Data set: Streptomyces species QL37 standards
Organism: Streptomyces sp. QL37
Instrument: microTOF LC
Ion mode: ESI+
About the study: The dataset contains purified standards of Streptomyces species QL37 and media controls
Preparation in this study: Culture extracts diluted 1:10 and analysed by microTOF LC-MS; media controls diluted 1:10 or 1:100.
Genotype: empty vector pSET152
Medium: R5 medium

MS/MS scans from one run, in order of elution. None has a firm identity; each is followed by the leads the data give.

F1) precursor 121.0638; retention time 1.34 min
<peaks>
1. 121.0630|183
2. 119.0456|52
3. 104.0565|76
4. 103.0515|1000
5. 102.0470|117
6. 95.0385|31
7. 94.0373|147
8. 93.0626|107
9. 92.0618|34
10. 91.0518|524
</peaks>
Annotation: Mass differences fit H2O to 103.0515, CH2O to 91.0518. Ranked ion formulas (unconfirmed): C6H10NaO+ (64% of fragment height).

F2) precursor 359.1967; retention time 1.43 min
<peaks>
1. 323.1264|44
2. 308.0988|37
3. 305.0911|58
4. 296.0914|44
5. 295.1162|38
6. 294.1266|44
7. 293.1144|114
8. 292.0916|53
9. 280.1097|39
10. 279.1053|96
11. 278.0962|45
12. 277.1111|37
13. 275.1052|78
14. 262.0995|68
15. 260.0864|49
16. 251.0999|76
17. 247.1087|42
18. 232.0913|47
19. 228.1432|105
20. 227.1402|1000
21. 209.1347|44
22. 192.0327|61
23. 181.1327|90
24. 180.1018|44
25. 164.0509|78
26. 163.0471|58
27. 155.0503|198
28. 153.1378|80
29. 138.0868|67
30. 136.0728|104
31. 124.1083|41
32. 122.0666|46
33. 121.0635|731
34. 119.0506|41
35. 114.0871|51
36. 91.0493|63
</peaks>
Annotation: Ranked ion formulas (unconfirmed): C20H27N2O4+ (69% of fragment height).

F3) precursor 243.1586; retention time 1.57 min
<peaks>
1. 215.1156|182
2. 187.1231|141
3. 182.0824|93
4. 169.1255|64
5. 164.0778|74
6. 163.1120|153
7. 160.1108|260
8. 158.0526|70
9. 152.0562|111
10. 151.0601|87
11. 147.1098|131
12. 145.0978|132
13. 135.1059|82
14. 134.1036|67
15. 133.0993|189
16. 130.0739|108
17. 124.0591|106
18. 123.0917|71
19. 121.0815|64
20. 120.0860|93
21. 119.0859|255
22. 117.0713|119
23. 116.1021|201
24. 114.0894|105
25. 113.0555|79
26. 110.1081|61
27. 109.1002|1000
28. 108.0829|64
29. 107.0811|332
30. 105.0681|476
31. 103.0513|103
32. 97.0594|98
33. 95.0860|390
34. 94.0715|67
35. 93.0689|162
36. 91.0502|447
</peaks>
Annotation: Best ion formula, uncertain: C13H23O4+. Confidence 0.54.
Peaks: 93.0689 = C7H9+; 95.0860 = C7H11+; 105.0681 = C8H9+; 109.1002 = C8H13+; 117.0713 = C9H9+; 119.0859 = C9H11+; 133.0993 = C10H13+; 163.1120 = C11H15O+ (C2H8O3 lost)

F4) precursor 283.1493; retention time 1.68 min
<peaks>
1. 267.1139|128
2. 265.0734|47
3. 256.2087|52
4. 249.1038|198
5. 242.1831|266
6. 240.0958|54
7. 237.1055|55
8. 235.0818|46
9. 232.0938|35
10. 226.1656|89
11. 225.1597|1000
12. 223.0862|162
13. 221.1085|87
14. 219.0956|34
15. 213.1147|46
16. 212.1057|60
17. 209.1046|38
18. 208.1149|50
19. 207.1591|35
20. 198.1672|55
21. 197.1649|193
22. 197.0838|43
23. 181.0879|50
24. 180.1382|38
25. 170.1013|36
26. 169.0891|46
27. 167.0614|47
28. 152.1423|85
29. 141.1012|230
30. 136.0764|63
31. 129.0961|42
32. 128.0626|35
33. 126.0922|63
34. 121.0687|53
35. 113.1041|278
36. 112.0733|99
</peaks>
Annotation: Ranked ion formulas (unconfirmed): C14H23N2O2S+ (63% of fragment height).

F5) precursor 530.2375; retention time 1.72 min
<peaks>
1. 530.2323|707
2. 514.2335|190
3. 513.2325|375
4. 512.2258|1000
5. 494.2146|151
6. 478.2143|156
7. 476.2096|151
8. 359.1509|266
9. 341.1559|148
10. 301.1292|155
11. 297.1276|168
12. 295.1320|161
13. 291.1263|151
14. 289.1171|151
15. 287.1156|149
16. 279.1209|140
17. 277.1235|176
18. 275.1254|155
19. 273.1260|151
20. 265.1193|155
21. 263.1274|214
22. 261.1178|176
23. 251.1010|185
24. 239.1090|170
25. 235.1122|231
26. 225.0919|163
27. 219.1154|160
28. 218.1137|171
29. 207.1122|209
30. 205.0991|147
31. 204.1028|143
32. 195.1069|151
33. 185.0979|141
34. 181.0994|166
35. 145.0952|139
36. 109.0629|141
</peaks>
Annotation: Mass differences fit H2O to 512.2258, 2 H2O to 494.2146. Ranked ion formulas (unconfirmed): C26H37NNaO9+ (95% of fragment height); C23H36N3O11+ (100% of fragment height). If right, neutral C26H37NO9, [M+Na]+. If C26H37NNaO9+: main product ions: 512.2258 C26H35NNaO8+, 359.1509 C20H23O6+, 297.1276 C13H22NaO6+, 289.1171 C18H18NaO2+, 239.1090 C16H15O2+, 235.1122 C17H15O+, 225.0919 C15H13O2+, 218.1137 C11H17NNaO2+, 204.1028 C12H14NO2+, 185.0979 C13H13O+.

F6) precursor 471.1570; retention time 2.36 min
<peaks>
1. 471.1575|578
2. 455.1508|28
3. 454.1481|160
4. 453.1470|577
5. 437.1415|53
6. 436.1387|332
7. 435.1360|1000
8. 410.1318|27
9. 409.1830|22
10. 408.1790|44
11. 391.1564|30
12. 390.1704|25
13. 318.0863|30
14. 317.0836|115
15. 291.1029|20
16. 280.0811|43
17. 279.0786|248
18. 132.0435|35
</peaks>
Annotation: Mass differences fit H2O to 453.1470, 2 H2O to 435.1360. Ranked ion formulas (unconfirmed): C25H25F2N2O3S+ (97% of fragment height).

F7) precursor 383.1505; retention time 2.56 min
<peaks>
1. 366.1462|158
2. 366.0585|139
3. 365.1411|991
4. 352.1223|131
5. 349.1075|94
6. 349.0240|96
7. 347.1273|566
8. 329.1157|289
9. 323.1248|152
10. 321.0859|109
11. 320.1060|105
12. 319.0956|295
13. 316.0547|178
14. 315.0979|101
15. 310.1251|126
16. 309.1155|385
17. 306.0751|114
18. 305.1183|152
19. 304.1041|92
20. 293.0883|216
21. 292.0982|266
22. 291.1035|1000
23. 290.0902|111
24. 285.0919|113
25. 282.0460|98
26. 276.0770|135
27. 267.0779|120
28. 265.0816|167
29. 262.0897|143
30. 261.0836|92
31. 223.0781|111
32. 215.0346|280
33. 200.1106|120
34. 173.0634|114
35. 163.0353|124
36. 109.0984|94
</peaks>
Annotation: Best ion formula, uncertain: C22H23O6+. Confidence 0.69.
Peaks: 215.0346 = C12H7O4+; 267.0779 = C20H11O+; 285.0919 = C20H13O2+ (C2H10O4 lost); 291.1035 = C19H15O3+ (C3H8O3 lost); 305.1183 = C20H17O3+ (C2H6O3 lost); 309.1155 = C19H17O4+ (C3H6O2 lost); 315.0979 = C21H15O3+ (CH8O3 lost); 319.0956 = C20H15O4+ (C2H8O2 lost); 323.1248 = C20H19O4+ (C2H4O2 lost); 329.1157 = C22H17O3+ (3 H2O lost); 347.1273 = C22H19O4+ (2 H2O lost); 349.1075 = C21H17O5+ (CH6O lost); 365.1411 = C22H21O5+ (H2O lost)

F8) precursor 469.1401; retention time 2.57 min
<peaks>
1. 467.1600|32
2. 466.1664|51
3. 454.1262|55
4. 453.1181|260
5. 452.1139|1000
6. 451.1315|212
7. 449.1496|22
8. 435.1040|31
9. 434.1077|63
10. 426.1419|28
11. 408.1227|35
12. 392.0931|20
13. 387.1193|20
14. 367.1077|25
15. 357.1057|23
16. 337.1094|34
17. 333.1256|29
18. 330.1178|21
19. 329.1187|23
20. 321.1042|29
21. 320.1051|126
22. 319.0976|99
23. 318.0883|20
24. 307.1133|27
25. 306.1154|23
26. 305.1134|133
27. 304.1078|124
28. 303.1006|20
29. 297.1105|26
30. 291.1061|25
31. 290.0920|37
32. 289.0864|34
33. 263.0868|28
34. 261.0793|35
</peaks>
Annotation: Mass differences fit NH3 to 452.1139. Ranked ion formulas (unconfirmed): C15H25N4O13+ (90% of fragment height).

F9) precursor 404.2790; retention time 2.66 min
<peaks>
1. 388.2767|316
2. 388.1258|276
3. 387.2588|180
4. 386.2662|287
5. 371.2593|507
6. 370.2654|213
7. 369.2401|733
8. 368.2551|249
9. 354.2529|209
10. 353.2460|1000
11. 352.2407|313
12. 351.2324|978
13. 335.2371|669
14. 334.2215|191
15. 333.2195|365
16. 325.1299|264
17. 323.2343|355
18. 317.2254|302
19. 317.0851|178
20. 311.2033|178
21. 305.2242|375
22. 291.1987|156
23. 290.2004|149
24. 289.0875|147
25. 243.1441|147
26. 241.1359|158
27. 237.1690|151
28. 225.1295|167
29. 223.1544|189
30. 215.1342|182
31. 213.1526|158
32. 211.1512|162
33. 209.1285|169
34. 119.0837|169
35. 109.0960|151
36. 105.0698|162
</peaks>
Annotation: Composition C24H38NO4+; not identified further. This scan alone may not settle the call.

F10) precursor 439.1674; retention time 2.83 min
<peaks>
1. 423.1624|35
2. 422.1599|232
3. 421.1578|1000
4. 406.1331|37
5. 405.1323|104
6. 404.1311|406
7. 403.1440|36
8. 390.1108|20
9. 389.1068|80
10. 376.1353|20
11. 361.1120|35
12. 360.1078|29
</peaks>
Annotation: Mass differences fit H2O to 421.1578, H2O + NH3 to 404.1311. Ranked ion formulas (unconfirmed): C27H23N2O4+ (96% of fragment height).

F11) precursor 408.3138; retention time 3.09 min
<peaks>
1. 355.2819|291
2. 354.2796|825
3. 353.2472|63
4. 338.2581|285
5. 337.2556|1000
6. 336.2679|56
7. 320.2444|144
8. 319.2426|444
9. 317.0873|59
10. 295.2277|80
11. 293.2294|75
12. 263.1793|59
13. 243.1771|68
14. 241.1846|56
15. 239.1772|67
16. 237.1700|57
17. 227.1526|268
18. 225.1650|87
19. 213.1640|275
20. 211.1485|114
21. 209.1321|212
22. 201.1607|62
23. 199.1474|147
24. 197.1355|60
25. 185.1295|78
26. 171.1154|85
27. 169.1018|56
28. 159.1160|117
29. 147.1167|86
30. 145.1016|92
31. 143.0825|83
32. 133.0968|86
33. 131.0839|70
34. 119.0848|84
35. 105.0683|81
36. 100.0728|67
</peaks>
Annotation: Tentatively CC(CCC(N)=O)C1CCC2C3C(O)CC4CC(O)CCC4(C)C3CC(O)C12C or a related isomer (C24H41NO4, [M+H]+). Confidence 0.52.
Possible structures for C24H41NO4 [M+H]+ (probability): CC(CCC(N)=O)C1CCC2C3C(O)CC4CC(O)CCC4(C)C3CC(O)C12C, p=0.41; CC(CCC(=O)O)C1CCC2C3C(O)CC4CC(N)CCC4(C)C3CC(O)C12C, p=0.07; not listed, p=0.52
Peaks: 105.0683 = C8H9+; 119.0848 = C9H11+; 131.0839 = C10H11+; 145.1016 = C11H13+; 147.1167 = C11H15+; 159.1160 = C12H15+; 169.1018 = C13H13+; 171.1154 = C13H15+; 199.1474 = C15H19+; 209.1321 = C16H17+; 211.1485 = C16H19+; 213.1640 = C16H21+; 293.2294 = C22H29+; 295.2277 = C18H31O3+; 319.2426 = C24H31+ (H11NO4 lost); 336.2679 = C24H34N+ (H8O4 lost); 337.2556 = C24H33O+ (H9NO3 lost); 354.2796 = C24H36NO+ (3 H2O lost)

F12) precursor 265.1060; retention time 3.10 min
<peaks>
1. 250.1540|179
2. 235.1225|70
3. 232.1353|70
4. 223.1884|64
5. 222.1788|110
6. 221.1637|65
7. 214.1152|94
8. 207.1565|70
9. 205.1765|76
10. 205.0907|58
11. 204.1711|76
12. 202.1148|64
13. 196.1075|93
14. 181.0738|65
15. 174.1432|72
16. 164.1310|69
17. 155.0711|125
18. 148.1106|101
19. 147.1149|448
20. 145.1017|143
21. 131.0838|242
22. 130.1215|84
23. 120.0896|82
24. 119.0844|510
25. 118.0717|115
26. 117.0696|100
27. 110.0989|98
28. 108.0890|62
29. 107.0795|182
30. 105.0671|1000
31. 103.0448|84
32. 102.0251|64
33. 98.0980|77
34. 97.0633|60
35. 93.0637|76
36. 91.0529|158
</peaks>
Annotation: Small ions: 107.0795 C3H11N2O2+, 98.0980 C6H12N+.

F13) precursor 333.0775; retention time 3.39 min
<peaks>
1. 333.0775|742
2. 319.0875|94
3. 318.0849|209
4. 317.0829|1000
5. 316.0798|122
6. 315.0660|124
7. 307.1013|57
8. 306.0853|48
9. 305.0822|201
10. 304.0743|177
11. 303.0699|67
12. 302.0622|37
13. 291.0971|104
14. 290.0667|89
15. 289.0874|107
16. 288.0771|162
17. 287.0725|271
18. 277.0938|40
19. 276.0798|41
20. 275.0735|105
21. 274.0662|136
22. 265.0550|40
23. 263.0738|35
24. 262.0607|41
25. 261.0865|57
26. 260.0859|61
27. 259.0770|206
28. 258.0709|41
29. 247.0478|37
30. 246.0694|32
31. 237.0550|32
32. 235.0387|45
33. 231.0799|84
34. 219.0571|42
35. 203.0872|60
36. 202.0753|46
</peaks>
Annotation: Likely formula C20H12O5 ([M+H]+, ion C20H13O5+).

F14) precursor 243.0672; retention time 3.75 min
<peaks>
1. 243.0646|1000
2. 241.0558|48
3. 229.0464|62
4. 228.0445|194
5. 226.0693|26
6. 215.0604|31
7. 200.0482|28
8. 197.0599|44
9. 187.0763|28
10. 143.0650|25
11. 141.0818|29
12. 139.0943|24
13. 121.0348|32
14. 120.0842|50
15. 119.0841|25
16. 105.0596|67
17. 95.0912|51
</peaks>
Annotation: Best ion formula, uncertain: C14H11O4+.

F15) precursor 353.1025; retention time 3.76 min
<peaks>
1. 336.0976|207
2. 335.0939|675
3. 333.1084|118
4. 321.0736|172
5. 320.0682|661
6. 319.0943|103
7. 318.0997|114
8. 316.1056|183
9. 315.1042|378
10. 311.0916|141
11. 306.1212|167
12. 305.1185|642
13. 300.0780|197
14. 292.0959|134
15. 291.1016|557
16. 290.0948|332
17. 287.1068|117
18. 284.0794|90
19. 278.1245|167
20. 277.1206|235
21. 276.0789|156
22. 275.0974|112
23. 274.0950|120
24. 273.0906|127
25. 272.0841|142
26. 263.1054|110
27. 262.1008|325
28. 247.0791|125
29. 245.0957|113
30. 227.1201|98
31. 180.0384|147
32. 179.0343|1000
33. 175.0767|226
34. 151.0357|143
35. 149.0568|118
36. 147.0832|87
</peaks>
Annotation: Best ion formula, uncertain: C20H17O6+. Another ion of the same compound would help confirm this. Confidence 0.57.
Peaks: 175.0767 = C11H11O2+; 179.0343 = C9H7O4+; 245.0957 = C18H13O+; 273.0906 = C19H13O2+ (CH4O4 lost); 291.1016 = C19H15O3+ (CH2O3 lost); 311.0916 = C18H15O5+ (C2H2O lost); 335.0939 = C20H15O5+ (H2O lost)

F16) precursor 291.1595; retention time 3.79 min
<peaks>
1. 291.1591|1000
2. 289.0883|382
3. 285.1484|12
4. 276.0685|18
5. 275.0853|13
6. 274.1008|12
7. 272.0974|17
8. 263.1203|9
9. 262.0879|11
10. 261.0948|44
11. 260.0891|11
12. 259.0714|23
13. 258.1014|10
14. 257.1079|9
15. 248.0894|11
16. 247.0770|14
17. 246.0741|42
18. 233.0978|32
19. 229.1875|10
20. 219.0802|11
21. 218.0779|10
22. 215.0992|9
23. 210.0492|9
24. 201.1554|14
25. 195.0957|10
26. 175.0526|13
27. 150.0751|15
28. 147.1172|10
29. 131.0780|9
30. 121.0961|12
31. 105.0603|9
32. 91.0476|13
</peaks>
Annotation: Composition C15H24NaO4+; not identified further. Another ion of the same compound would help confirm this.
